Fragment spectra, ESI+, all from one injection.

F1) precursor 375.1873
102.0550 52 C4H8NO2+
115.0502 39 C4H7N2O2+
129.0659 62 C5H9N2O2+
129.1022 59
132.1020 52 C6H14NO2+
133.0608 100 C4H9N2O3+
197.1288 34 C10H17N2O2+
198.0874 38 C8H12N3O3+
199.0714 35 C8H11N2O4+
201.1232 34 C9H17N2O3+
216.0981 65 C8H14N3O4+
226.0823 93 C9H12N3O4+
229.1548 42 C11H21N2O3+
243.1342 48 C11H19N2O4+
244.0928 100 C9H14N3O5+
294.1447 60 C14H20N3O4+
312.1916 37
357.1767 49 C15H25N4O6+
Interpretation: Tentatively Glu-Asn-Ile, CCC(C)C(NC(=O)C(CC(N)=O)NC(=O)C(N)CCC(=O)O)C(=O)O or a related isomer (C15H26N4O7, [M+H]+). tR 0.9 min.

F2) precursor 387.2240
110.0966 51 C7H12N+
116.0706 19 C5H10NO2+
127.1231 32 C7H15N2+
129.1023 40
155.0816 25 C7H11N2O2+
155.1180 81 C8H15N2O+
167.0816 17 C8H11N2O2+
187.1079 55 C8H15N2O3+
195.1128 19 C10H15N2O2+
199.1078 22 C9H15N2O3+
215.1392 17 C10H19N2O3+
217.1185 39 C9H17N2O4+
230.1501 24 C10H20N3O3+
256.1294 16 C11H18N3O4+
274.1398 25 C11H20N3O5+
326.2076 86 C16H28N3O4+
343.2344 100 C16H31N4O4+
387.2213 27 C17H31N4O6+ precursor
Interpretation: Likely formula C17H30N4O6 ([M+H]+, ion C17H31N4O6+). tR 1.0 min.

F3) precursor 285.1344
110.0714 22 C5H8N3+
116.0707 5 C5H10NO2+
120.0808 5
129.1023 8
138.0662 2 C6H8N3O+
143.1180 2
164.9846 2
166.0613 14 C7H8N3O2+
173.0922 6
178.1084 2
183.1492 2
212.1183 19 C13H14N3+
240.1132 3 C14H14N3O+
244.9512 10
257.1399 16 C14H17N4O+
258.1447 2
268.1084 10 C15H14N3O2+
285.1348 100 C15H17N4O2+ precursor
Interpretation: Tentatively CYCLO(-HIS-PHE), O=C1NC(Cc2cnc[nH]2)C(=O)NC1Cc1ccccc1 or a related isomer (C15H16N4O2, [M+H]+). Likely class: Carboxylic acids and derivatives. tR 0.8 min.
Chance of each structure: CYCLO(-HIS-PHE), O=C1NC(Cc2cnc[nH]2)C(=O)NC1Cc1ccccc1 as [M+H]+ 64%; Phe-his, NC(Cc1ccccc1)C(=O)NC(Cc1cnc[nH]1)C(=O)O as [M+H-H2O]+ 7%; other 29%

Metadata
Organism: Pseudomonas sp. GM50
Acquired on: Q Exactive
Material: culture supernatant
Method: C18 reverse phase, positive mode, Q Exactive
Extract: methanol-water (1:1)
Medium: R2A
Strain: Pseudomonas sp. GM50
Project: Populus trees 153 microbial isolates
